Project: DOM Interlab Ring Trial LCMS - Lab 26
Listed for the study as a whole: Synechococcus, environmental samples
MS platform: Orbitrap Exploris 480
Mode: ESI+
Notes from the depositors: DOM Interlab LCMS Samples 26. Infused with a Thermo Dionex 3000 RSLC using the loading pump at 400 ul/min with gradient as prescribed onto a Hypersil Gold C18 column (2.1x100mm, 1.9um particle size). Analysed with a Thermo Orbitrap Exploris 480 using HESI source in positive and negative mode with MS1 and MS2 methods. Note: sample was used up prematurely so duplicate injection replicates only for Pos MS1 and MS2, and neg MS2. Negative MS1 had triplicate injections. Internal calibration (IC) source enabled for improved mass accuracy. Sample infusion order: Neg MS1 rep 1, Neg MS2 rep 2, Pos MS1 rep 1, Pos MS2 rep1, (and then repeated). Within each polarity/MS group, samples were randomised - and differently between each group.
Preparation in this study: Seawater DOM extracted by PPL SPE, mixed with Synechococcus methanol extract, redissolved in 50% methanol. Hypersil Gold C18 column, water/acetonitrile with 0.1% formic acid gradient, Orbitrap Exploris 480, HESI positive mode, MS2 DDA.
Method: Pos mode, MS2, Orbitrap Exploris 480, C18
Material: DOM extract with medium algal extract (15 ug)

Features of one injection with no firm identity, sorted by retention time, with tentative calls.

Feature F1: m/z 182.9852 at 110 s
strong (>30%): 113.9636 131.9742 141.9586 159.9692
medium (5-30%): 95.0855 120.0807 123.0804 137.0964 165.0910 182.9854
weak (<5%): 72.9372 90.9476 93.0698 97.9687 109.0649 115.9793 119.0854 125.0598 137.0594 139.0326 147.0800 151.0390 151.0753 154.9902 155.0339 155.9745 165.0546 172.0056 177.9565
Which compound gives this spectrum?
Reads as inorganic or metal-containing ion. A better scan would help confirm this.

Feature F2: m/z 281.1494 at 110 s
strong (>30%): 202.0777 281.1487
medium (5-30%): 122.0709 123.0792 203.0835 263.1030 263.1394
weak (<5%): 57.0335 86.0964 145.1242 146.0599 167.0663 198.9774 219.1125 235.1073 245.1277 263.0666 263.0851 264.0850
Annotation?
Best ion formula, uncertain: C14H21N2O4+. A better scan would help confirm this.

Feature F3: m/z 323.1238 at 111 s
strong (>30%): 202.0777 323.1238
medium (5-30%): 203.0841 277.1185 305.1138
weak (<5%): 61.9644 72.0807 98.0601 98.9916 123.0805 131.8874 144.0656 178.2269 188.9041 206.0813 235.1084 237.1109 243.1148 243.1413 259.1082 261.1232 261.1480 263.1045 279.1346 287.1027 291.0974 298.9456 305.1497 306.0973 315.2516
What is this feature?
Best ion formula, uncertain: C15H19N2O6+. This spectrum alone may not be enough to confirm it.

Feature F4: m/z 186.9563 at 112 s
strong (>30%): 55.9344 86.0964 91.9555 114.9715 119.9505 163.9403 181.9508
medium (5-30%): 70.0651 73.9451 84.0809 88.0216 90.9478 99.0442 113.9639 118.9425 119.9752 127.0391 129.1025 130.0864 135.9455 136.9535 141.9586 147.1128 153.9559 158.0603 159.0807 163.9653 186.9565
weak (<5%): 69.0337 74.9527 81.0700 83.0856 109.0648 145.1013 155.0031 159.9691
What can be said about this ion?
Reads as inorganic or metal-containing ion.

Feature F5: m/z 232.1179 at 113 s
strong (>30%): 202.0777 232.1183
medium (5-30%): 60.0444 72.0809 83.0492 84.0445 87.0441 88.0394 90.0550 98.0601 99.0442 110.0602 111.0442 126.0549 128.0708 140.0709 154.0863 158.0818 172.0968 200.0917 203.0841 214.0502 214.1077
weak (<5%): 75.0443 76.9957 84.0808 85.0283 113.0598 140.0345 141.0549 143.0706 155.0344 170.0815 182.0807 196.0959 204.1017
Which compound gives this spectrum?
Best ion formula, uncertain: C10H18NO5+.

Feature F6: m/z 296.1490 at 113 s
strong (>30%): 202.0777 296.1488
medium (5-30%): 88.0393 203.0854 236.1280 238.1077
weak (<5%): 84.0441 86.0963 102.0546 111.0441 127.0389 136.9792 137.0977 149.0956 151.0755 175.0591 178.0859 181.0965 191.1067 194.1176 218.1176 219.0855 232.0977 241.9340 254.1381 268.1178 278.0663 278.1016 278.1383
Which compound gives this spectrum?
Ion formula C15H22NO5+; adduct and structure open. A better scan would help confirm this.

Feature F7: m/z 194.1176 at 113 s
strong (>30%): 194.1176 [C11H16NO2+ precursor]
weak (<5%): 58.0651 [C3H8N+] 68.8802 91.0545 [C7H7+] 120.0810 [C8H10N+ (loss of C3H6O2)] 121.0886 [C8H11N+•] 121.1214 134.0602 [C8H8NO+ (loss of C3H8O)] 134.0949 135.0442 [C8H7O2+ (loss of C3H9N)] 142.9780 148.1122 [C10H14N+ (loss of CH2O2)] 162.0679 [C10H10O2+•] 162.0914 [C10H12NO+ (loss of CH4O)] 166.0862 [C9H12NO2+ (loss of C2H4)] 170.9731 176.0708 176.1067 [C11H14NO+ (loss of H2O)] 180.0654 180.8083
What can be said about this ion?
Ion formula C11H16NO2+; adduct and structure open.

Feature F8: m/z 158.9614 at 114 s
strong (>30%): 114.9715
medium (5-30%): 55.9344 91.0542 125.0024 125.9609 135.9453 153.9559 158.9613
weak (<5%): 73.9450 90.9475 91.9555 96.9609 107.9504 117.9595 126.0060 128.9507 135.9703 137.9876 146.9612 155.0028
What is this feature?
Reads as inorganic or metal-containing ion.

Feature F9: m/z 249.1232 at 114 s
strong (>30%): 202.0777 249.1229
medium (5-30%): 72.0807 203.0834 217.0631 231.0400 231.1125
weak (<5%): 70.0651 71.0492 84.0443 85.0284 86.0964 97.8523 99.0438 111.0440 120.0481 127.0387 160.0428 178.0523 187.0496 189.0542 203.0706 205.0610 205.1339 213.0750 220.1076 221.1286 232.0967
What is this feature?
Best ion formula, uncertain: C13H17N2O3+. A better scan would help confirm this.

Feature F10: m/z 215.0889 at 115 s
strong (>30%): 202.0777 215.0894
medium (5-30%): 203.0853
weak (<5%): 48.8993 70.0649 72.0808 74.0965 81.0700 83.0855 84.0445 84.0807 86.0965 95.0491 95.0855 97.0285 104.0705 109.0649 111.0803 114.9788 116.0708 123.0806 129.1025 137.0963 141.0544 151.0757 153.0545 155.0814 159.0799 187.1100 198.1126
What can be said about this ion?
Best ion formula, uncertain: C8H16NaO5+. This spectrum alone may not be enough to confirm it.

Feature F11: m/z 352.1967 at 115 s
strong (>30%): 160.0969 [C7H14NO3+] 174.1125 [C8H16NO3+] 202.0777 352.1974 [C15H30NO8+ precursor]
medium (5-30%): 70.0652 [C4H8N+] 74.0600 [C3H8NO+] 88.0756 [C4H10NO+] 98.0601 [C5H8NO+] 100.0755 [C5H10NO+] 102.0551 [C4H8NO2+] 118.0862 [C5H12NO2+] 132.1020 [C6H14NO2+] 142.0863 [C7H12NO2+] 203.0857 320.1702 [C14H26NO7+ (loss of CH4O)] 334.1397
weak (<5%): 58.0651 [C3H8N+] 84.0444 84.0808 [C5H10N+] 85.0285 85.0649 86.0602 86.0965 87.0441 [C4H7O2+] 112.0758 [C6H10NO+] 114.0915 129.0544 130.0864 [C6H12NO2+] 136.0757 144.1018 156.1019 188.1277 192.1242 306.0970 334.0906 339.1052
Best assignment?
C15H30NO8+; most likely C15H29NO8 as [M+H]+. No structure assigned.

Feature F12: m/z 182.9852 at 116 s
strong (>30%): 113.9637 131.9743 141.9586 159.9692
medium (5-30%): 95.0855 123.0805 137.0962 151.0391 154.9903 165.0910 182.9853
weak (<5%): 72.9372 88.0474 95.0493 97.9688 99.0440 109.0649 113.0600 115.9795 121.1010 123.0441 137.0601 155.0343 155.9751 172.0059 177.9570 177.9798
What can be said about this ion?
Reads as inorganic or metal-containing ion. A better scan would help confirm this.

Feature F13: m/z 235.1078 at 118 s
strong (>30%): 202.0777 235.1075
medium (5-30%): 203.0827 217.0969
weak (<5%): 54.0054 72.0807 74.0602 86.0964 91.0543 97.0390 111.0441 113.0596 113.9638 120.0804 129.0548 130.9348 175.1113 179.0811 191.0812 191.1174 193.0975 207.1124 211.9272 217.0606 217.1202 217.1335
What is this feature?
C12H15N2O3+; most likely C12H14N2O3 as [M+H]+. No structure assigned.

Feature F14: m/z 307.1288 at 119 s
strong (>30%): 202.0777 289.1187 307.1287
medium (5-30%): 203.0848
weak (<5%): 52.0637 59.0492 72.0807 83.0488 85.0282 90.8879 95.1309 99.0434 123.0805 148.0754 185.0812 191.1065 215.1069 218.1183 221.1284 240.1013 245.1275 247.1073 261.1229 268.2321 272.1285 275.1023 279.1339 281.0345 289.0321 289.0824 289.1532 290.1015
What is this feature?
Best ion formula, uncertain: C15H19N2O5+. This spectrum alone may not be enough to confirm it.

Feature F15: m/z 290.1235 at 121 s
strong (>30%): 126.0550 [C6H8NO2+] 138.0550 [C7H8NO2+] 202.0777
medium (5-30%): 60.0444 [C2H6NO+] 74.0601 [C3H8NO+] 84.0444 [C4H6NO+] 86.0965 [C5H12N+] 98.0601 [C5H8NO+] 104.0707 [C4H10NO2+] 144.0656 [C6H10NO3+] 160.0968 [C7H14NO3+] 168.0654 [C8H10NO3+] 186.0761 [C8H12NO4+] 203.0850 272.1136 [C12H18NO6+ (loss of H2O)] 290.1205 [C12H20NO7+ precursor]
weak (<5%): 56.0494 70.0651 [C4H8N+] 72.0445 96.0446 143.8768 153.0540 156.0655 170.0814 240.0858 254.1374 272.1297
Annotation?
C12H20NO7+; most likely C12H19NO7 as [M+H]+. No structure assigned.
Candidates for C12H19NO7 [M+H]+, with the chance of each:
0.09 CC(=O)N(C(=O)C1CC1)C1C(O)OC(CO)C(O)C1O (in silico)
0.07 C=C(C)C(=O)OC1OC(CO)C(O)C(O)C1NC(C)=O
0.04 C=C(C)C(=O)OCC1OC(O)C(NC(C)=O)C(O)C1O
0.80 none of these

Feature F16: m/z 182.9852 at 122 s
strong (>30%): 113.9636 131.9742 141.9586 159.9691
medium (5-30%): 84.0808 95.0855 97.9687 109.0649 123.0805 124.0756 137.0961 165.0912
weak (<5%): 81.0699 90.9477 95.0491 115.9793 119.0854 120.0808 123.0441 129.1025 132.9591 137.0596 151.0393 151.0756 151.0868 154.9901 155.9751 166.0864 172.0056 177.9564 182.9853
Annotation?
Reads as inorganic or metal-containing ion. A better scan would help confirm this.
